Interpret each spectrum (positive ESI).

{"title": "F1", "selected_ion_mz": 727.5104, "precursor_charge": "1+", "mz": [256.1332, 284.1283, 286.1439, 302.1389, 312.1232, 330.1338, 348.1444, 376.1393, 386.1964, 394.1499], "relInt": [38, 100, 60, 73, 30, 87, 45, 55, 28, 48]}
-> Formula candidates: C39H71N2O10+, score 0.53. Assuming C39H71N2O10+: fragments: 394.1499 C19H24NO8+, 386.1964 C22H28NO5+, 376.1393 C19H22NO7+, 348.1444 C18H22NO6+, 330.1338 C18H20NO5+, 312.1232 C18H18NO4+, 302.1389 C17H20NO4+, 286.1439 C17H20NO3+, 284.1283 C17H18NO3+, 256.1332 C16H18NO2+. Retention time: 428 s.

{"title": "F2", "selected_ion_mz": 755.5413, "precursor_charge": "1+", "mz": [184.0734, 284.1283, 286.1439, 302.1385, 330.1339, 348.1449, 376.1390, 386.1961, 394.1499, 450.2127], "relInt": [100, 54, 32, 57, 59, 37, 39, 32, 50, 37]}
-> Unassigned. Retention time: 429 s.

{"title": "F3", "selected_ion_mz": 326.3420, "precursor_charge": "1+", "mz": [60.0449, 70.9847, 74.0966, 85.8775, 89.0597, 105.0424, 135.0806, 208.7972, 256.2635, 326.3420], "relInt": [40, 5, 5, 5, 7, 5, 5, 5, 28, 100], "ann": ["C2H6NO+", "", "C4H12N+", "", "", "", "", "", "C16H34NO+ (C5H10 lost)", "precursor"]}
-> Likely amylamine-C16:0, CCCCCCCCCCCCCCCC(=O)NCCCCC or a close isomer (C21H43NO, [M+H]+). Retention time: 430 s.

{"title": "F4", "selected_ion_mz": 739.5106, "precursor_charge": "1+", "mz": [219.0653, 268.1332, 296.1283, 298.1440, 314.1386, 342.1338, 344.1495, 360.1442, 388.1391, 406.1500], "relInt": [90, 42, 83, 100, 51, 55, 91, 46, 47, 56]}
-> No confident match or formula. Retention time: 434 s.

{"title": "F5", "selected_ion_mz": 898.7845, "precursor_charge": "1+", "mz": [67.0546, 69.0702, 79.0544, 81.0701, 83.0857, 93.0700, 95.0856, 107.0856, 109.1012, 121.1012], "relInt": [73, 38, 25, 100, 37, 38, 96, 26, 43, 33], "ann": ["C5H7+", "C5H9+", "C6H7+", "C6H9+", "C6H11+", "C7H9+", "C7H11+", "C8H11+", "C8H13+", "C9H13+"]}
-> Tentative composition C57H104NO6+. Retention time: 437 s.

{"title": "F6", "selected_ion_mz": 686.4838, "precursor_charge": "1+", "mz": [187.0755, 215.0703, 233.0809, 243.0653, 261.0759, 261.1496, 263.0916, 289.1435, 317.1384, 391.2119], "relInt": [51, 100, 55, 35, 32, 22, 22, 87, 65, 33], "ann": ["C12H11O2+", "C13H11O3+", "C13H13O4+", "C14H11O4+", "C14H13O5+", "C16H21O3+", "C14H15O5+", "C17H21O4+", "C18H21O5+", ""]}
-> Tentative composition C37H68NO10+. This scan alone may not settle the call. Retention time: 437 s.

{"title": "F7", "selected_ion_mz": 490.3445, "precursor_charge": "1+", "mz": [57.0704, 249.0669, 250.0703, 305.1303, 306.1334, 361.1930, 362.1968, 417.2548, 418.2599, 473.3193], "relInt": [10, 13, 8, 52, 9, 100, 28, 22, 7, 22], "ann": ["C4H9+", "C13H14O3P+", "", "C17H22O3P+ (C12H27N lost)", "", "C21H30O3P+ (C8H19N lost)", "", "C25H38O3P+ (C4H11N lost)", "", "C29H46O3P+ (NH3 lost)"]}
-> Tentative composition C29H49NO3P+. This scan alone may not settle the call. Retention time: 438 s.
Candidates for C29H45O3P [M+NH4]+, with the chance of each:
  bis(2,4-ditert-butylphenyl) methyl phosphite, COP(Oc1ccc(C(C)(C)C)cc1C(C)(C)C)Oc1ccc(C(C)(C)C)cc1C(C)(C)C 0.29
  CC(C)(C)c1ccc(OP(C)(=O)Oc2ccc(C(C)(C)C)cc2C(C)(C)C)c(C(C)(C)C)c1 0.08
  other 0.63

{"title": "F8", "selected_ion_mz": 476.3294, "precursor_charge": "1+", "mz": [57.0704, 235.0519, 291.1145, 292.1181, 347.1771, 348.1805, 403.2395, 404.2439, 459.3030, 464.4837], "relInt": [13, 39, 59, 8, 100, 27, 42, 12, 11, 7], "ann": ["C4H9+", "C12H12O3P+", "C16H20O3P+ (C12H27N lost)", "", "C20H28O3P+ (C8H19N lost)", "", "C24H36O3P+ (C4H11N lost)", "", "C28H44O3P+ (NH3 lost)", ""]}
-> Tentatively bis(2,4-ditert-butylphenyl) hydrogen phosphite, CC(C)(C)c1ccc(OP(O)Oc2ccc(C(C)(C)C)cc2C(C)(C)C)c(C(C)(C)C)c1 (C28H43O3P, [M+NH4]+). Likely class: Benzene and substituted derivatives. Retention time: 441 s.
Candidates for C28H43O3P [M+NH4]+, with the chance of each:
  bis(2,4-ditert-butylphenyl) hydrogen phosphite, CC(C)(C)c1ccc(OP(O)Oc2ccc(C(C)(C)C)cc2C(C)(C)C)c(C(C)(C)C)c1 0.58
  other 0.42

{"title": "F9", "selected_ion_mz": 438.3786, "precursor_charge": "1+", "mz": [60.0449, 87.0441, 89.0599, 91.8897, 133.0860, 177.1124, 239.1491, 265.1288, 339.2478, 346.1866], "relInt": [14, 8, 100, 15, 86, 17, 88, 7, 7, 8], "ann": ["", "C4H7O2+", "", "", "", "", "C10H23O6+ (C13H29N lost)", "", "", ""]}
-> C23H52NO6+; most likely C23H48O6 as [M+NH4]+. No structure assigned. Retention time: 443 s.
Candidates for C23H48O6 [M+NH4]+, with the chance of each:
  2-[2-[2-[2-(2-tridecoxyethoxy)ethoxy]ethoxy]ethoxy]ethanol, CCCCCCCCCCCCCOCCOCCOCCOCCOCCO 0.13
  CCCCCCCCCCCC(C)OCCOCCOCCOCCOCCO (in silico) 0.08
  CCCCCCCC(CCCCC)OCCOCCOCCOCCOCCO 0.03
  other 0.76

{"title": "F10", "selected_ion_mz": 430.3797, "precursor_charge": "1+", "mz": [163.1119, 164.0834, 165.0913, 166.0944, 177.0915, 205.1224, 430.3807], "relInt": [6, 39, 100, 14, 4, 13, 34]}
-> Fragments with one fitting formula: 165.0913 C10H13O2+, 163.1119 C11H15O+. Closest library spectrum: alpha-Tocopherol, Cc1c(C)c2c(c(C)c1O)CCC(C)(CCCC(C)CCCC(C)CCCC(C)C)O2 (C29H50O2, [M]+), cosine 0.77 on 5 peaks; too weak to name it. Retention time: 444 s.

{"title": "F11", "selected_ion_mz": 934.6401, "precursor_charge": "1+", "mz": [83.0493, 107.0492, 149.0598, 163.1118, 205.1226, 219.1745, 220.1777, 259.1695, 415.1752, 471.2386], "relInt": [51, 46, 42, 100, 10, 91, 12, 16, 35, 13], "ann": ["C5H7O+", "C7H7O+", "C9H9O2+", "C11H15O+", "C13H17O2+", "C15H23O+", "", "C17H23O2+", "C23H27O7+", "C27H35O7+"]}
-> Tentatively CC(C)(C)c1cc(CCC(=O)OCC(CO)(COC(=O)CCc2cc(C(C)(C)C)c(O)c(C(C)(C)C)c2)COC(=O)CCc2cc(C(C)(C)C)c(O)c(C(C)(C)C)c2)cc(C(C)(C)C)c1O (C56H84O10, [M+NH4]+). Likely class: Benzene and substituted derivatives. Retention time: 447 s.
Candidates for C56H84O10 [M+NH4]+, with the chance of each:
  CC(C)(C)c1cc(CCC(=O)OCC(CO)(COC(=O)CCc2cc(C(C)(C)C)c(O)c(C(C)(C)C)c2)COC(=O)CCc2cc(C(C)(C)C)c(O)c(C(C)(C)C)c2)cc(C(C)(C)C)c1O 0.68
  other 0.32

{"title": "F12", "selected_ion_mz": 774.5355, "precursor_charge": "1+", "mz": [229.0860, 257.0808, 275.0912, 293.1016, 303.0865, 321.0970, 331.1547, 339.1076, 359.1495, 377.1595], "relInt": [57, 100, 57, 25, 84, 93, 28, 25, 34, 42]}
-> Not annotated. Retention time: 447 s.

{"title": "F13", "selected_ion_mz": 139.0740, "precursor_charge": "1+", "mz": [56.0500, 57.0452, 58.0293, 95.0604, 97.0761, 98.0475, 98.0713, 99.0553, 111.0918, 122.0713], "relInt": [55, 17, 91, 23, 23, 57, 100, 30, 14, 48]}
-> Fragments with one fitting formula: 122.0713 C6H8N3+, 99.0553 C4H7N2O+, 98.0713 C4H8N3+, 97.0761 C5H9N2+, 95.0604 C5H7N2+. Retention time: 448 s.

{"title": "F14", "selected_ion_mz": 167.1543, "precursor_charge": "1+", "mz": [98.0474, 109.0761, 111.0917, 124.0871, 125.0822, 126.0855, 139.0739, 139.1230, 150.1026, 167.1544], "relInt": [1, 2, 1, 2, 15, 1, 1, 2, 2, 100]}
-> Composition C10H19N2+; not identified further. This ion alone may not settle the call. Retention time: 449 s.

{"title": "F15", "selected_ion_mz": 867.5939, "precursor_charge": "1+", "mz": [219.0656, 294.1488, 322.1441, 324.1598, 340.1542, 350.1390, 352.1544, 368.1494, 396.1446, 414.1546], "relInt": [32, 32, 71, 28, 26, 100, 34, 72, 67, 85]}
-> No annotation. Retention time: 450 s.

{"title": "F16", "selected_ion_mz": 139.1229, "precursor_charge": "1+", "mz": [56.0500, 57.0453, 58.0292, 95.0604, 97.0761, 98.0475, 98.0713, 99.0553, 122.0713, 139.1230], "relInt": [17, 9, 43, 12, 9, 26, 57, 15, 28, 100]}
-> Tentative composition C8H15N2+. This spectrum alone may not be enough to confirm it. Some main peaks are unassigned, so the spectrum may be mixed. Retention time: 450 s.

{"title": "F17", "selected_ion_mz": 670.5610, "precursor_charge": "1+", "mz": [57.0704, 67.0546, 71.0858, 81.0701, 83.0857, 85.1013, 95.0856, 97.1012, 109.1012, 397.2947], "relInt": [33, 13, 24, 22, 12, 14, 100, 8, 19, 11], "ann": ["C4H9+", "C5H7+", "C5H11+", "C6H9+", "C6H11+", "C6H13+", "C7H11+", "C7H13+", "C8H13+", "C23H41O5+"]}
-> Tentative composition C39H76NO7+. Retention time: 452 s.

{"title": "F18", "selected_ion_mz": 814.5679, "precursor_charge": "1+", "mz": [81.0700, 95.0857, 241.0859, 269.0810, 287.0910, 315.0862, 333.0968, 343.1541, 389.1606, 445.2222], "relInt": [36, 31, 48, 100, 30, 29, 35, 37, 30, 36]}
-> Fragments with one fitting formula: 95.0857 C7H11+, 81.0700 C6H9+. Retention time: 453 s.

{"title": "F19", "selected_ion_mz": 537.5350, "precursor_charge": "1+", "mz": [254.2477, 281.2953, 282.2793, 283.2825, 299.3059, 300.3090, 537.5361], "relInt": [6, 46, 100, 26, 43, 8, 5], "ann": ["C16H32NO+", "C18H37N2+", "C18H36NO+", "", "C18H39N2O+", "", "precursor"]}
-> Tentatively N-[2-(hexadecanoylamino)ethyl]hexadecanamide, CCCCCCCCCCCCCCCC(=O)NCCNC(=O)CCCCCCCCCCCCCCC or a related isomer (C34H68N2O2, [M+H]+). Retention time: 453 s.
Candidates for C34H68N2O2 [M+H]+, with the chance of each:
  N-[2-(hexadecanoylamino)ethyl]hexadecanamide, CCCCCCCCCCCCCCCC(=O)NCCNC(=O)CCCCCCCCCCCCCCC 0.68
  other 0.32

{"title": "F20", "selected_ion_mz": 547.3991, "precursor_charge": "1+", "mz": [57.0704, 71.0859, 113.1325, 193.0132, 194.0165, 305.1385, 306.1420], "relInt": [30, 43, 7, 100, 9, 76, 16], "ann": ["C4H9+", "C5H11+", "C8H17+", "C9H5O5+", "", "C17H21O5+", ""]}
-> C33H55O6+; most likely C33H54O6 as [M+H]+. No structure assigned. Retention time: 457 s.
Candidates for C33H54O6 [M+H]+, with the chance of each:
  Tris(2-ethylhexyl)trimellitate, CCCCC(CC)COC(=O)c1ccc(C(=O)OCC(CC)CCCC)c(C(=O)OCC(CC)CCCC)c1 0.30
  tris(6-methylheptyl) benzene-1,2,4-tricarboxylate, CC(C)CCCCCOC(=O)c1ccc(C(=O)OCCCCCC(C)C)c(C(=O)OCCCCCC(C)C)c1 0.12
  trioctyl benzene-1,2,4-tricarboxylate, CCCCCCCCOC(=O)c1ccc(C(=O)OCCCCCCCC)c(C(=O)OCCCCCCCC)c1 0.11
  tris(2-ethylhexyl) benzene-1,2,3-tricarboxylate, CCCCC(CC)COC(=O)c1cccc(C(=O)OCC(CC)CCCC)c1C(=O)OCC(CC)CCCC 0.04
  tris(6-methylheptyl) benzene-1,2,3-tricarboxylate, CC(C)CCCCCOC(=O)c1cccc(C(=O)OCCCCCC(C)C)c1C(=O)OCCCCCC(C)C 0.04
  other 0.39

{"title": "F21", "selected_ion_mz": 898.7852, "precursor_charge": "1+", "mz": [67.0546, 69.0702, 79.0544, 81.0701, 83.0857, 93.0700, 95.0856, 109.1013, 121.1012, 135.1168], "relInt": [79, 42, 27, 100, 32, 34, 90, 45, 27, 24], "ann": ["C5H7+", "C5H9+", "C6H7+", "C6H9+", "C6H11+", "C7H9+", "C7H11+", "C8H13+", "C9H13+", "C10H15+"]}
-> Tentative composition C57H104NO6+. Retention time: 458 s.

{"title": "F22", "selected_ion_mz": 138.1026, "precursor_charge": "1+", "mz": [56.0500, 58.0292, 81.0450, 96.0557, 97.0761, 98.0475, 98.0713, 121.0761, 122.0713, 138.1026], "relInt": [86, 40, 19, 25, 25, 68, 78, 18, 47, 100], "ann": ["C3H6N+ (C4H6N2 lost)", "", "C4H5N2+ (C3H7N lost)", "C4H6N3+ (C3H6 lost)", "C5H9N2+ (C2H3N lost)", "", "C4H8N3+ (C3H4 lost)", "C7H9N2+ (NH3 lost)", "C6H8N3+ (CH4 lost)", "precursor"]}
-> C7H12N3+; most likely C7H11N3 as [M+H]+. No structure assigned. Retention time: 459 s.

{"title": "F23", "selected_ion_mz": 153.0771, "precursor_charge": "1+", "mz": [70.0403, 72.0447, 85.0398, 95.0605, 110.0714, 111.0666, 111.0918, 112.0507, 112.0870, 136.0871], "relInt": [28, 27, 28, 27, 18, 40, 30, 84, 100, 38], "ann": ["", "C3H6NO+ (C3H3N3 lost)", "C3H5N2O+ (C3H4N2 lost)", "C5H7N2+ (CH2N2O lost)", "C5H8N3+ (HNCO lost)", "C4H7N4+ (C2H2O lost)", "", "C4H6N3O+ (C2H3N lost)", "", ""]}
-> Tentative composition C6H9N4O+. Retention time: 459 s.

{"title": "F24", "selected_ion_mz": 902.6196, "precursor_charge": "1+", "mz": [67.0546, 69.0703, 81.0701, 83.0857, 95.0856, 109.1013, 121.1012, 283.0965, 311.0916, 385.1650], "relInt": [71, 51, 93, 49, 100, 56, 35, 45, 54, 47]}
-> Fragments with one fitting formula: 121.1012 C9H13+, 109.1013 C8H13+, 95.0856 C7H11+, 83.0857 C6H11+, 81.0701 C6H9+, 69.0703 C5H9+, 67.0546 C5H7+. Retention time: 462 s.

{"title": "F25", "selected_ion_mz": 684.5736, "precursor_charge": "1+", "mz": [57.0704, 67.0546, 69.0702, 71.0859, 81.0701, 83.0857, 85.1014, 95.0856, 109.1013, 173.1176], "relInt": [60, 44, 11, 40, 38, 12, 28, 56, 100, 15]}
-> Fragments with one fitting formula: 173.1176 C9H17O3+, 109.1013 C8H13+, 95.0856 C7H11+, 85.1014 C6H13+, 83.0857 C6H11+, 81.0701 C6H9+, 71.0859 C5H11+, 69.0702 C5H9+, 67.0546 C5H7+, 57.0704 C4H9+. Formula candidates: C47H74NO2+, score 0.11. Retention time: 470 s.

{"title": "F26", "selected_ion_mz": 156.0768, "precursor_charge": "1+", "mz": [69.0451, 70.0655, 87.0554, 97.0762, 98.0475, 110.0714, 111.0917, 114.1026, 138.0662, 139.0741], "relInt": [27, 8, 8, 10, 100, 61, 10, 11, 20, 58], "ann": ["C3H5N2+ (C3H5NO2 lost)", "C4H8N+ (C2H2N2O2 lost)", "C3H7N2O+ (C3H3NO lost)", "C5H9N2+ (CHNO2 lost)", "", "C5H8N3+ histidine immonium", "", "", "C6H8N3O+ (H2O lost)", "C6H9N3O+•"]}
-> Likely histidine, NC(Cc1c[nH]cn1)C(=O)O (C6H9N3O2, [M+H]+). Retention time: 470 s.
Candidates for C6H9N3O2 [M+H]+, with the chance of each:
  histidine, NC(Cc1c[nH]cn1)C(=O)O 0.76
  other 0.24

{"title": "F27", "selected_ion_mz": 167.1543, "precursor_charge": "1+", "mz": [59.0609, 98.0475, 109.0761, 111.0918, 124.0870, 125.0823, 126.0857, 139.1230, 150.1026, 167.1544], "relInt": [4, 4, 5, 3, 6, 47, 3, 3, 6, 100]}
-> Tentative composition C10H19N2+. This ion alone may not settle the call. Retention time: 471 s.

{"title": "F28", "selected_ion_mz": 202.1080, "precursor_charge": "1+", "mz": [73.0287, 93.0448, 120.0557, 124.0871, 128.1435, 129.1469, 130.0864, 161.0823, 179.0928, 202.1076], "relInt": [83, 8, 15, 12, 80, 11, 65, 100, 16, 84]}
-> Composition C9H16NO4+; not identified further. This scan alone may not settle the call. Retention time: 472 s.

{"title": "F29", "selected_ion_mz": 874.7839, "precursor_charge": "1+", "mz": [57.0704, 67.0546, 69.0702, 71.0859, 81.0701, 83.0857, 95.0856, 97.1013, 109.1013, 121.1012], "relInt": [47, 67, 43, 36, 100, 52, 99, 30, 53, 29], "ann": ["C4H9+", "C5H7+", "C5H9+", "C5H11+", "C6H9+", "C6H11+", "C7H11+", "C7H13+", "C8H13+", "C9H13+"]}
-> Tentative composition C55H104NO6+. Retention time: 475 s.

{"title": "F30", "selected_ion_mz": 170.0924, "precursor_charge": "1+", "mz": [59.0608, 72.0810, 74.0477, 83.0605, 98.0475, 98.0713, 100.1121, 111.0919, 124.0870, 139.0740], "relInt": [18, 7, 7, 15, 32, 12, 100, 14, 44, 18], "ann": ["C2H7N2+ (C5H5NO2 lost)", "C4H10N+ (C3H2N2O2 lost)", "", "C4H7N2+ (C3H5NO2 lost)", "", "C4H8N3+ (C3H4O2 lost)", "", "C6H11N2+ (CHNO2 lost)", "C6H10N3+ (CH2O2 lost)", "C6H9N3O+•"]}
-> C7H12N3O2+; most likely C7H11N3O2 as [M+H]+. No structure assigned. This scan alone may not settle the call. Retention time: 475 s.

{"title": "F31", "selected_ion_mz": 698.5936, "precursor_charge": "1+", "mz": [71.0859, 81.0700, 95.0855, 109.1014, 119.0856, 120.0887, 418.7459, 439.3753, 584.9448, 589.8525], "relInt": [11, 12, 22, 11, 100, 10, 8, 10, 9, 8], "ann": ["C5H11+", "C6H9+", "C7H11+", "C8H13+", "C9H11+", "", "", "", "", ""]}
-> Tentative composition C41H80NO7+. This ion alone may not settle the call. Retention time: 476 s.

{"title": "F32", "selected_ion_mz": 115.1229, "precursor_charge": "1+", "mz": [56.0500, 59.0609, 67.0294, 70.0654, 72.0811, 73.0763, 74.0967, 97.0761, 98.0964, 115.1230], "relInt": [29, 40, 33, 37, 50, 45, 51, 95, 33, 100], "ann": ["C3H6N+ (C3H9N lost)", "C2H7N2+ (C4H8 lost)", "", "C4H8N+ (C2H7N lost)", "C4H10N+ (C2H5N lost)", "C3H9N2+ (C3H6 lost)", "C4H12N+ (C2H3N lost)", "", "C6H12N+ (NH3 lost)", "precursor"]}
-> Composition C6H15N2+; not identified further. Likely class: Organonitrogen compounds. Retention time: 479 s.

{"title": "F33", "selected_ion_mz": 153.0771, "precursor_charge": "1+", "mz": [70.0403, 72.0447, 85.0398, 95.0605, 110.0713, 111.0665, 111.0917, 112.0506, 112.0869, 136.0870], "relInt": [30, 34, 28, 21, 17, 37, 29, 77, 100, 36], "ann": ["", "C3H6NO+ (C3H3N3 lost)", "C3H5N2O+ (C3H4N2 lost)", "C5H7N2+ (CH2N2O lost)", "C5H8N3+ (HNCO lost)", "C4H7N4+ (C2H2O lost)", "", "C4H6N3O+ (C2H3N lost)", "", ""]}
-> Tentative composition C6H9N4O+. Retention time: 480 s.

{"title": "F34", "selected_ion_mz": 680.4805, "precursor_charge": "1+", "mz": [57.0704, 327.0784, 383.1407, 439.2034, 440.2069, 495.2660, 496.2696, 551.3286, 552.3323, 607.3912], "relInt": [56, 20, 46, 67, 17, 100, 34, 42, 17, 27], "ann": ["C4H9+", "C18H16O4P+", "C22H24O4P+", "C26H32O4P+", "", "C30H40O4P+ (C12H27N lost)", "", "C34H48O4P+ (C8H19N lost)", "", "C38H56O4P+ (C4H11N lost)"]}
-> C42H67NO4P+; most likely C42H63O4P as [M+NH4]+. No structure assigned. Likely class: Organic phosphoric acids and derivatives. Retention time: 481 s.
Candidates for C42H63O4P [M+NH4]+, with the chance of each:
  Tris(2,4-di-tert-butylphenyl)phosphate, CC(C)(C)c1ccc(OP(=O)(Oc2ccc(C(C)(C)C)cc2C(C)(C)C)Oc2ccc(C(C)(C)C)cc2C(C)(C)C)c(C(C)(C)C)c1 0.30
  tris(3,5-ditert-butylphenyl) phosphate, CC(C)(C)c1cc(OP(=O)(Oc2cc(C(C)(C)C)cc(C(C)(C)C)c2)Oc2cc(C(C)(C)C)cc(C(C)(C)C)c2)cc(C(C)(C)C)c1 0.06
  other 0.64

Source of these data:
Organism: Homo sapiens
Acquired on: Q Exactive
Material: human milk
Repository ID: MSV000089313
